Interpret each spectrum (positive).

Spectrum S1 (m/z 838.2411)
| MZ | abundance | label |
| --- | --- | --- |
| 828.562 | 5.5 |  |
| 499.141 | 8.7 | C26H27O8S+ |
| 481.133 | 16.3 |  |
| 463.123 | 31.8 |  |
| 445.114 | 18.0 |  |
| 427.100 | 11.1 | C26H19O4S+ |
| 397.112 | 10.7 |  |
| 355.102 | 6.3 |  |
| 337.092 | 96.0 |  |
| 319.082 | 58.3 |  |
| 309.097 | 10.8 |  |
| 291.087 | 23.4 |  |
| 283.081 | 8.3 |  |
| 273.075 | 5.8 | C15H13O5+ |
| 253.070 | 33.9 | C12H13O6+ |
| 235.060 | 37.1 |  |
| 229.070 | 7.0 | C10H13O6+ |
| 211.060 | 7.5 | C10H11O5+ |
| 193.050 | 100.0 | C10H9O4+ |
| 165.055 | 14.7 | C9H9O3+ |
| 147.044 | 57.0 | C9H7O2+ |
| 137.023 | 6.4 | C7H5O3+ |
| 127.039 | 68.5 |  |
| 109.029 | 36.9 | C6H5O2+ |
| 97.029 | 11.1 | C5H5O2+ |
| 85.029 | 10.5 | C4H5O2+ |
| 81.034 | 7.4 | C5H5O+ |
| 69.034 | 9.5 | C4H5O+ |
Assignment: Best ion formula, uncertain: C38H48NO16S2+. This ion alone may not settle the call. tR 5.2 min.

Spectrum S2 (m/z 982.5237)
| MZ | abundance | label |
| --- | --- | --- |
| 944.586 | 3.0 |  |
| 816.888 | 3.2 |  |
| 747.121 | 4.1 |  |
| 662.685 | 3.0 |  |
| 325.113 | 14.6 | C12H21O10+ |
| 299.236 | 4.1 | C21H31O+ |
| 281.226 | 3.9 |  |
| 275.112 | 23.4 | C12H19O7+ |
| 257.102 | 12.9 | C12H17O6+ |
| 239.091 | 4.8 | C12H15O5+ |
| 189.076 | 3.8 |  |
| 163.060 | 15.2 | C6H11O5+ |
| 145.050 | 32.8 |  |
| 127.039 | 8.7 |  |
| 115.076 | 6.4 | C6H11O2+ |
| 113.060 | 100.0 | C6H9O2+ |
| 97.065 | 32.1 | C6H9O+ |
| 97.029 | 5.9 | C5H5O2+ |
| 95.050 | 16.4 | C6H7O+ |
| 85.029 | 16.2 | C4H5O2+ |
| 69.034 | 7.7 | C4H5O+ |
Assignment: C46H80NO21+; most likely C46H76O21 as [M+NH4]+. No structure assigned. tR 5.5 min.

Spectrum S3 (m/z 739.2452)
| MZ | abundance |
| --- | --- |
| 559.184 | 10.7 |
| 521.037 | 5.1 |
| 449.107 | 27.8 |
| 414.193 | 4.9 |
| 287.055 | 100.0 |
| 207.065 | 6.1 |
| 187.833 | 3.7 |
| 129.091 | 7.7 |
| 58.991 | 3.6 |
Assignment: Tentative formulas, best first: C35H39N4O14+ (score 0.12, explains 88%). Mass differences fit C6H12O6 to 559.184. tR 5.3 min.

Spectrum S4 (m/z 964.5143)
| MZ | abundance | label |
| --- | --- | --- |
| 325.112 | 10.7 | C12H21O10+ |
| 275.112 | 19.7 | C12H19O7+ |
| 257.101 | 6.7 | C12H17O6+ |
| 239.091 | 6.7 | C12H15O5+ |
| 189.076 | 3.1 |  |
| 163.060 | 14.2 | C6H11O5+ |
| 145.050 | 36.8 |  |
| 127.039 | 10.0 |  |
| 115.076 | 6.7 | C6H11O2+ |
| 113.060 | 100.0 | C6H9O2+ |
| 97.065 | 34.5 | C6H9O+ |
| 97.029 | 6.7 | C5H5O2+ |
| 95.050 | 19.7 | C6H7O+ |
| 85.029 | 23.0 | C4H5O2+ |
| 69.034 | 9.3 | C4H5O+ |
Assignment: C46H78NO20+; most likely C46H74O20 as [M+NH4]+. No structure assigned. Likely class: Steroids and steroid derivatives. tR 5.5 min.

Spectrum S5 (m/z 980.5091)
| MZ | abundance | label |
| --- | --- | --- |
| 325.113 | 13.8 | C12H21O10+ |
| 297.221 | 9.6 | C21H29O+ |
| 275.112 | 22.4 | C12H19O7+ |
| 257.102 | 9.7 | C12H17O6+ |
| 239.091 | 7.0 | C12H15O5+ |
| 189.076 | 3.5 |  |
| 163.060 | 12.7 | C6H11O5+ |
| 145.050 | 30.4 |  |
| 127.039 | 10.8 |  |
| 115.076 | 7.6 | C6H11O2+ |
| 113.060 | 100.0 | C6H9O2+ |
| 97.065 | 37.3 | C6H9O+ |
| 97.029 | 5.5 | C5H5O2+ |
| 95.050 | 19.8 | C6H7O+ |
| 85.029 | 18.5 | C4H5O2+ |
| 69.034 | 7.2 | C4H5O+ |
Assignment: Best ion formula, uncertain: C46H78NO21+. tR 5.5 min.

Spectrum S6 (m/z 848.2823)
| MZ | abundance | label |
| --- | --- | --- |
| 433.134 | 6.3 | C18H25O12+ |
| 415.123 | 13.4 | C18H23O11+ |
| 397.115 | 6.7 | C18H21O10+ |
| 289.092 | 11.4 | C12H17O8+ |
| 271.081 | 28.2 | C12H15O7+ |
| 253.070 | 10.7 | C12H13O6+ |
| 235.061 | 4.0 |  |
| 229.071 | 5.5 | C10H13O6+ |
| 213.076 | 10.2 | C10H13O5+ |
| 207.065 | 4.7 | C11H11O4+ |
| 205.070 | 4.9 | C8H13O6+ |
| 187.060 | 18.7 | C8H11O5+ |
| 181.050 | 25.4 | C9H9O4+ |
| 169.050 | 5.9 | C8H9O4+ |
| 163.060 | 6.0 | C6H11O5+ |
| 145.050 | 41.3 |  |
| 127.039 | 100.0 |  |
| 109.029 | 27.7 | C6H5O2+ |
| 103.039 | 13.9 | C4H7O3+ |
| 99.044 | 7.6 | C5H7O2+ |
| 97.029 | 9.4 | C5H5O2+ |
| 85.029 | 17.9 | C4H5O2+ |
| 81.034 | 3.6 |  |
| 69.034 | 3.3 |  |
Assignment: Best ion formula, uncertain: C36H50NO22+. tR 5.4 min.
Possible structures for C36H46O22 [M+NH4]+ (probability): COC(=O)c1cc(OC)c(OC2OC(COC(=O)CC(C)(O)CC(=O)OCC3OC(Oc4ccc(C(=O)O)cc4OC)C(O)C(O)C3O)C(O)C(O)C2O)c(OC)c1 (in silico) (13%); not listed (87%)

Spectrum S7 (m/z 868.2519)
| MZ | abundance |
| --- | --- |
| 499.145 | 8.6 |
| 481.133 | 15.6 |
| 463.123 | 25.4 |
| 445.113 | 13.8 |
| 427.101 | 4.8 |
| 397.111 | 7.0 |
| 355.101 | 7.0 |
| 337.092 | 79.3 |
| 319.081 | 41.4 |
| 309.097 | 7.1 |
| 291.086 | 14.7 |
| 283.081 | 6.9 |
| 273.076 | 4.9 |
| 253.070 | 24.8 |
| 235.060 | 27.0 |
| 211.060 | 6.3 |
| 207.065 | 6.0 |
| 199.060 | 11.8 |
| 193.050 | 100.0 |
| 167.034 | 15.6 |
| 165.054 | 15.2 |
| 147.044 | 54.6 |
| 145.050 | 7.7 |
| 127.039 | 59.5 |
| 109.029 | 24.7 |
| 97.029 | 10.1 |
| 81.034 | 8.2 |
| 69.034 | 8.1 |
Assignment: Small ions: 109.029 C6H5O2+, 97.029 C5H5O2+, 81.034 C5H5O+, 69.034 C4H5O+. tR 5.2 min.

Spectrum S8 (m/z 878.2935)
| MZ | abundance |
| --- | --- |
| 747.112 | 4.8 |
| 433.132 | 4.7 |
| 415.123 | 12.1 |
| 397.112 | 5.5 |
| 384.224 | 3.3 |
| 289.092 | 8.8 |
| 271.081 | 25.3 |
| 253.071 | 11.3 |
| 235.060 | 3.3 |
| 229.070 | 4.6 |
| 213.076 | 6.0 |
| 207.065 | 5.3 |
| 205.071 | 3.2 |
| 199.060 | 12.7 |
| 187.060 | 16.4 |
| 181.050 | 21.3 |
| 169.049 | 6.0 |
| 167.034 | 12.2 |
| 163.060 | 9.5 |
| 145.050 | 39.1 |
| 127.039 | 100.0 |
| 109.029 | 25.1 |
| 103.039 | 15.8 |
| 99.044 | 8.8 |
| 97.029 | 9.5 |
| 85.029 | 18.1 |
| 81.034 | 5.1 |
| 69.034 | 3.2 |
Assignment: Small ions: 109.029 C6H5O2+, 103.039 C4H7O3+, 99.044 C5H7O2+, 97.029 C5H5O2+, 85.029 C4H5O2+, 81.034 C5H5O+. tR 5.4 min.

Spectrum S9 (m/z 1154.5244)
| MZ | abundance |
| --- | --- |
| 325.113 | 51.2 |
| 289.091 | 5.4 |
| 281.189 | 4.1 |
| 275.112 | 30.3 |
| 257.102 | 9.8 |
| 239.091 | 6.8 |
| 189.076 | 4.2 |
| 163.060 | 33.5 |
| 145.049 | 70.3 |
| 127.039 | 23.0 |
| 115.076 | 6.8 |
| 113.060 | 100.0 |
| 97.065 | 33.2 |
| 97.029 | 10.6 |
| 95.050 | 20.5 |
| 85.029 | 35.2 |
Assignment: Small ions: 115.076 C6H11O2+, 113.060 C6H9O2+, 97.065 C6H9O+, 97.029 C5H5O2+, 95.050 C6H7O+, 85.029 C4H5O2+. tR 5.4 min.

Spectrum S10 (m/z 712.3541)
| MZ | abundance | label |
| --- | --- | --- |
| 668.886 | 5.7 |  |
| 640.841 | 5.4 |  |
| 605.335 | 6.5 | C33H49O10+ |
| 521.461 | 5.8 |  |
| 442.155 | 5.3 | C16H28NO13+ |
| 394.073 | 5.3 |  |
| 383.838 | 5.2 |  |
| 345.206 | 14.0 | C21H29O4+ |
| 327.196 | 38.5 | C21H27O3+ |
| 309.186 | 9.0 | C21H25O2+ |
| 301.217 | 6.1 | C20H29O2+ |
| 299.201 | 100.0 | C20H27O2+ |
| 283.206 | 12.0 | C20H27O+ |
| 281.190 | 96.7 | C20H25O+ |
| 263.178 | 5.3 |  |
| 189.856 | 5.5 |  |
| 147.065 | 6.1 | C6H11O4+ |
| 129.054 | 25.9 | C6H9O3+ |
| 127.040 | 4.8 |  |
| 85.029 | 15.0 | C4H5O2+ |
| 71.050 | 8.8 | C4H7O+ |
| 60.045 | 7.2 |  |
| 55.923 | 3.7 |  |
Assignment: Best ion formula, uncertain: C35H54NO14+. tR 5.4 min.

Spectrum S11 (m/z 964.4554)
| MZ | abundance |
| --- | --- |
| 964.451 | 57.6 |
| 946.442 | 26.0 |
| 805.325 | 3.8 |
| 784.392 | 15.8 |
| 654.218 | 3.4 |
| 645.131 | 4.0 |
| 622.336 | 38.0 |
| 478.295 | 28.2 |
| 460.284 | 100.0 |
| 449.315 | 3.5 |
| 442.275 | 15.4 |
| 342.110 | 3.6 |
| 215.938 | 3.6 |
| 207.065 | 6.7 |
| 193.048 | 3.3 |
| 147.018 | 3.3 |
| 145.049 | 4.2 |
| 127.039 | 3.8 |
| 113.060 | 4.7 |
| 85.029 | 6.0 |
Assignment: Mass differences fit C6H12O6 to 784.392. Small ions: 85.029 C4H5O2+. tR 5.4 min.

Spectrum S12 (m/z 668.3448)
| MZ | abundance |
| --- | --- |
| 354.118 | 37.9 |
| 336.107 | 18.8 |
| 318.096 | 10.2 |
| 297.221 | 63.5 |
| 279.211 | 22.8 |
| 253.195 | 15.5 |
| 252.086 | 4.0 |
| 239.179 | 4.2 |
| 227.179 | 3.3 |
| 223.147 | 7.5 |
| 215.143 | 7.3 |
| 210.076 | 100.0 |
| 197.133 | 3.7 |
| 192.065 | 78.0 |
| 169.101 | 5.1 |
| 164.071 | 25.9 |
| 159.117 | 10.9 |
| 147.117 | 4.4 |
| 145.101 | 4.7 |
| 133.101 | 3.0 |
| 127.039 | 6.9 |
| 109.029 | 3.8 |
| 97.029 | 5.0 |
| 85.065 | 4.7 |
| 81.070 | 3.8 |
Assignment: Tentative formulas, best first: C37H50NO10+ (score 0.17, explains 100%). Small ions: 169.101 C13H13+, 159.117 C12H15+. tR 5.2 min.

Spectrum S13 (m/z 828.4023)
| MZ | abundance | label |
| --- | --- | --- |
| 325.180 | 61.3 | C21H25O3+ |
| 281.190 | 22.9 | C20H25O+ |
| 279.174 | 100.0 | C20H23O+ |
| 275.113 | 3.3 |  |
| 261.164 | 6.7 | C20H21+ |
| 197.133 | 5.3 | C15H17+ |
| 145.050 | 4.6 |  |
| 113.060 | 20.4 | C6H9O2+ |
| 97.065 | 8.3 | C6H9O+ |
| 95.050 | 6.4 | C6H7O+ |
Assignment: Best ion formula, uncertain: C40H62NO17+. This ion alone may not settle the call. tR 5.2 min.

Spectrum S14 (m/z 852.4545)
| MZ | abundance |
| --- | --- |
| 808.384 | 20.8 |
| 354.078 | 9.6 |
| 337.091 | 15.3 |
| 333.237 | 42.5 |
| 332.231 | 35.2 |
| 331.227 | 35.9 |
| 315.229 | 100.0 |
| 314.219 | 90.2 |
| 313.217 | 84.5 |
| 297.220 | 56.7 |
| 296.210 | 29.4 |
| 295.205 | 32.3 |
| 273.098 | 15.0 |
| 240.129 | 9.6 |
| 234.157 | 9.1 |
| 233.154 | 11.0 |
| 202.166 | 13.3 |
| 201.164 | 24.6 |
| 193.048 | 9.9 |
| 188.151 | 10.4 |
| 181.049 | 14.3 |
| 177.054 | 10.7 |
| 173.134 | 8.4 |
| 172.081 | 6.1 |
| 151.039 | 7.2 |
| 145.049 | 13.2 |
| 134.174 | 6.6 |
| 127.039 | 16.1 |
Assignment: Small ions: 173.134 C13H17+. tR 5.2 min.

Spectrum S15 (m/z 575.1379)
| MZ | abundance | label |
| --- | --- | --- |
| 575.137 | 100.0 | C25H28NaO14+ (precursor) |
| 543.111 | 86.8 | C24H24NaO13+ |
| 529.130 | 6.6 | C24H26NaO12+ |
| 515.116 | 24.9 | C23H24NaO12+ |
| 497.105 | 32.3 | C23H22NaO11+ |
| 377.084 | 31.0 | C16H18NaO9+ |
| 331.079 | 10.0 | C15H16NaO7+ |
| 207.066 | 3.4 |  |
| 189.016 | 16.1 | C8H6NaO4+ |
Assignment: C25H28NaO14+; most likely C25H28O14 as [M+Na]+. No structure assigned. tR 5.3 min.

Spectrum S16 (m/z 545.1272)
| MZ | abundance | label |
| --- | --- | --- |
| 545.126 | 100.0 | C24H26NaO13+ (precursor) |
| 513.100 | 96.5 | C23H22NaO12+ |
| 499.123 | 4.1 | C23H24NaO11+ |
| 485.105 | 39.9 | C22H22NaO11+ |
| 467.095 | 77.0 | C22H20NaO10+ |
| 451.101 | 3.7 |  |
| 377.084 | 25.2 | C16H18NaO9+ |
| 331.079 | 5.8 | C15H16NaO7+ |
Assignment: Best ion formula, uncertain: C24H26NaO13+. tR 5.3 min.

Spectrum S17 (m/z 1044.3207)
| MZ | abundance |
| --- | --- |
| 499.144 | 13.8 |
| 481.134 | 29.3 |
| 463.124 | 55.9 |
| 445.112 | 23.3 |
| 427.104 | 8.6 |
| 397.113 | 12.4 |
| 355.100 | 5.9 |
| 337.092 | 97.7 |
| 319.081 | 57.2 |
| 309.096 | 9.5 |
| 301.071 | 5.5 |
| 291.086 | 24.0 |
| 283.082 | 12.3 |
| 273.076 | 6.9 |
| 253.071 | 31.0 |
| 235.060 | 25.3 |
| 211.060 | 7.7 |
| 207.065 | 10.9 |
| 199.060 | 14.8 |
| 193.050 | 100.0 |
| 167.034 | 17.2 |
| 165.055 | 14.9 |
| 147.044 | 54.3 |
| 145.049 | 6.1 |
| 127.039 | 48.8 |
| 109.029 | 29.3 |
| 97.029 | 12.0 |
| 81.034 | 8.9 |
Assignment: Small ions: 109.029 C6H5O2+, 97.029 C5H5O2+, 81.034 C5H5O+. tR 5.5 min.

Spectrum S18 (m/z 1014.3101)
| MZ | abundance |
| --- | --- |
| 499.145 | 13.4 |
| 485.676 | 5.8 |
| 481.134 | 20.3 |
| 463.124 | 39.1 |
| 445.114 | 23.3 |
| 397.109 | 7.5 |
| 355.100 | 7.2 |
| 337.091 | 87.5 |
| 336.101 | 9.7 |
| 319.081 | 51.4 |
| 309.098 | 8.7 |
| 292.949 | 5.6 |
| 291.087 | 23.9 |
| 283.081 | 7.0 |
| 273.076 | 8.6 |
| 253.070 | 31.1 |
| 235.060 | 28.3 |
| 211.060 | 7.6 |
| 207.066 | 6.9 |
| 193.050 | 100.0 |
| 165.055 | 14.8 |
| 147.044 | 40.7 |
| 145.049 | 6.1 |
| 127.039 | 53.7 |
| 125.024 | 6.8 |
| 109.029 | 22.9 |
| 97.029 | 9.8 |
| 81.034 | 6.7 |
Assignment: Small ions: 125.024 C6H5O3+, 109.029 C6H5O2+, 97.029 C5H5O2+, 81.034 C5H5O+. tR 5.5 min.

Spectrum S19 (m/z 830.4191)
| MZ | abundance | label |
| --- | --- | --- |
| 745.841 | 3.2 |  |
| 343.190 | 3.7 |  |
| 325.183 | 4.7 |  |
| 273.133 | 23.5 | C13H21O6+ |
| 255.123 | 10.0 | C13H19O5+ |
| 241.107 | 4.8 | C12H17O5+ |
| 223.097 | 3.1 |  |
| 199.097 | 3.6 |  |
| 181.085 | 3.2 |  |
| 163.060 | 3.4 |  |
| 145.050 | 5.7 |  |
| 143.070 | 12.9 | C7H11O3+ |
| 131.070 | 8.7 | C6H11O3+ |
| 129.055 | 7.4 | C6H9O3+ |
| 127.039 | 4.5 |  |
| 117.055 | 3.5 |  |
| 115.076 | 13.5 | C6H11O2+ |
| 113.060 | 30.7 | C6H9O2+ |
| 111.044 | 5.7 | C6H7O2+ |
| 99.044 | 4.3 | C5H7O2+ |
| 97.065 | 100.0 | C6H9O+ |
| 95.050 | 20.9 | C6H7O+ |
| 87.045 | 26.5 | C4H7O2+ |
| 85.065 | 6.9 | C5H9O+ |
| 85.029 | 13.5 | C4H5O2+ |
| 83.050 | 3.9 |  |
| 79.055 | 3.8 |  |
| 69.034 | 9.9 | C4H5O+ |
Assignment: Best ion formula, uncertain: C40H64NO17+. tR 5.3 min.

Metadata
Sample origin: Huernia zebrina
MS platform: Orbitrap Fusion
Study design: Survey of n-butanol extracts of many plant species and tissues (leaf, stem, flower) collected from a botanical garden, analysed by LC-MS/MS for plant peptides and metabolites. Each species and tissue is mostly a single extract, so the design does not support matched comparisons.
Material: leaf
Setting: botanical garden, adult live plants
Project: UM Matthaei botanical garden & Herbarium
